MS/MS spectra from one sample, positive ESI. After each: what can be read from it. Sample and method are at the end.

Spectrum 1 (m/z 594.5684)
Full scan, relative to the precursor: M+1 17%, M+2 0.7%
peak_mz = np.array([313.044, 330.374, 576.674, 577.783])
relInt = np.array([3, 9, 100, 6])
Likely inorganic or metal-containing ion. (p = 0.65). tR 104.9 min. CE 35.

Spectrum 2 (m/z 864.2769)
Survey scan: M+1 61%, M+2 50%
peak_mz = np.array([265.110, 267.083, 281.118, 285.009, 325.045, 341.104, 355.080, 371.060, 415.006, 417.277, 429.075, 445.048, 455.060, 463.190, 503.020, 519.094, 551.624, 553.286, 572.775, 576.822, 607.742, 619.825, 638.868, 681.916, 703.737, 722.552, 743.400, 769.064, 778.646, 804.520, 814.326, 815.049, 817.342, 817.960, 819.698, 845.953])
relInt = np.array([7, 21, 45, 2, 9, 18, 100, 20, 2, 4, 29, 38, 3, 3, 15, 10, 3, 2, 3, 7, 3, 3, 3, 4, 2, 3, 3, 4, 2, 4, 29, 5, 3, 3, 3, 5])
label = ["", "", "C18H17O3+", "", "", "C22H15NO3+•", "C19H15O7+", "C15H15O11+", "", "", "", "", "", "", "C17H13NO17+•", "", "", "", "", "", "", "", "", "", "", "", "", "", "", "", "", "", "", "", "", ""]
Ion formula probably C36H50NO23+. (p = 0.54). tR 104.8 min. CE 35.

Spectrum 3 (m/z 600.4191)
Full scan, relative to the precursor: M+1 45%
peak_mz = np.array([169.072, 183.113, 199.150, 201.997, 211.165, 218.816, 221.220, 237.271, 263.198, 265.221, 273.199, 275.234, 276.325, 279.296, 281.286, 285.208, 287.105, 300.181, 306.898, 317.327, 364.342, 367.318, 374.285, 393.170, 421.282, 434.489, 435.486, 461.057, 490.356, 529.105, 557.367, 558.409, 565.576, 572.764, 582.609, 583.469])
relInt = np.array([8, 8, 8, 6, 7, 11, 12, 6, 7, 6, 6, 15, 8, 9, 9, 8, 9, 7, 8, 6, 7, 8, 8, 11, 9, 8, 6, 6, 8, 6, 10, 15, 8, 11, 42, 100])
Losses from the precursor: C2H2O to 558.409. Formula: undetermined. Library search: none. tR 101.1 min. CE 35.

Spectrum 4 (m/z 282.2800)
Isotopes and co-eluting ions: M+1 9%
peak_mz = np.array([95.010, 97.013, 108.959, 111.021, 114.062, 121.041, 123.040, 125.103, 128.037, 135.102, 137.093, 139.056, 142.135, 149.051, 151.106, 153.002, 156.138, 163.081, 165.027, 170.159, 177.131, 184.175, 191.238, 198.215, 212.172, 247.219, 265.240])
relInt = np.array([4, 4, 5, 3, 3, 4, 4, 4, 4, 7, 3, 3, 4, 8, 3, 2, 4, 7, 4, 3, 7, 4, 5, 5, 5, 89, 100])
Ion formula probably C18H36NO+. A better scan would help confirm this. tR 104.8 min. CE 35.

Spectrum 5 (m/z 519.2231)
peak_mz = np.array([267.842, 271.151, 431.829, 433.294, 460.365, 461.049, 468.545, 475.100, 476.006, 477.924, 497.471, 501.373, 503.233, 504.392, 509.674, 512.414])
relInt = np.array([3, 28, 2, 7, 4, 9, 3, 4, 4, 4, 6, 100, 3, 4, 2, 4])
Ion formula probably C28H31N4O6+. Some main peaks are unassigned, so the spectrum may be mixed. tR 105.5 min. CE 35.

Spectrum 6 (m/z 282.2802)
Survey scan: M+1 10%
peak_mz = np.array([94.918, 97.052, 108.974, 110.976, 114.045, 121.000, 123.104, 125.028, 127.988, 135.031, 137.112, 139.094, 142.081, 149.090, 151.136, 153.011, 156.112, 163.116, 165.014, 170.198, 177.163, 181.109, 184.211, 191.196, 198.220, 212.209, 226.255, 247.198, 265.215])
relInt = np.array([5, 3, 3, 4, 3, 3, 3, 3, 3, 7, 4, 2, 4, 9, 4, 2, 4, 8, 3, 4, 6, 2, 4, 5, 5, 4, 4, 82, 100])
Ion formula probably C18H36NO+. A better scan would help confirm this. Some main peaks are unassigned, so the spectrum may be mixed. tR 104.7 min. CE 35.

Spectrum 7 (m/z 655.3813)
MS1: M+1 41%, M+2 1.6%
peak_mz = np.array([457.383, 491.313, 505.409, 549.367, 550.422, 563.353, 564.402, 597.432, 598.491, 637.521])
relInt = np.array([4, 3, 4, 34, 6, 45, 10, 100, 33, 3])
Ion formula probably C36H56NaO9+. Some main peaks are unassigned, so the spectrum may be mixed. tR 103.2 min. CE 35.

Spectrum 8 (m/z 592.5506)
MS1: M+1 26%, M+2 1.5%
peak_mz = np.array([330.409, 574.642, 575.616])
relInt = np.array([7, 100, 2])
Likely inorganic or metal-containing ion. A better scan would help confirm this. (p = 0.78). tR 101.2 min. CE 35.

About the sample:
Listed for the study as a whole: Petroselinum crispum, blank sample
Instrument: LTQ-FT (Thermo Fisher Scientific)
This injection: cultivar: Paramount; tissue: shoot; treatment: cultivation shelf grown; organism: Petroselinum crispum
Data set: LC-MS analysis of parsley
